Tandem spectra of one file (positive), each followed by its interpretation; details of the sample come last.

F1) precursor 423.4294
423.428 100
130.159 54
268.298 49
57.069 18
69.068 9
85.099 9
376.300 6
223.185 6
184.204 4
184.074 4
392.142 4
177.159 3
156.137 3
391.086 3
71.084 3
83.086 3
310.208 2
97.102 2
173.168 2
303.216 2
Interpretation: C27H55N2O+; most likely C27H54N2O as [M+H]+. No structure assigned. This scan alone may not settle the call. Confidence 0.91. Retention time: 1061 s.
Chance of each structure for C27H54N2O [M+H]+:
  CCCCCCCCC=CCCCCCCCCNC(=O)NCCCCCCCC (in silico), p=19%
  none of these, p=81%
Peaks:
  423.428 = C27H55N2O+ precursor
  268.298 = C18H38N+
  156.137 = C9H18NO+
  130.159 = C8H20N+
  83.086 = C6H11+

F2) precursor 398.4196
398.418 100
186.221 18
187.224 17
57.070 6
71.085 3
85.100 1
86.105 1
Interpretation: Tentative composition C25H53N2O+. What was isolated is the M+1 isotope of that ion. Confidence 0.50. Retention time: 1062 s.

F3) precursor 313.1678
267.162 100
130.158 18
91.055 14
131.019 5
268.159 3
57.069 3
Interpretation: Mass differences fit CH2O2 to 267.162. Retention time: 1062 s.

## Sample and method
Organism: Mus musculus
Acquired on: 6545 Q-TOF LC/MS
Sample metadata: latitude and longitude as deposited: 40.00 N, 83.02 W; extract: chloroform-methanol-water (1:3:1); health: ARDS model; material: bronchoalveolar lavage fluid; treatment: sham (no EV treatment)
Study: Metadata upload MSV000089900 -GNPS - Untargeted metabolomics of mice BALF (treatment of ARDS with engineered EVs) (POSITIVE mode)
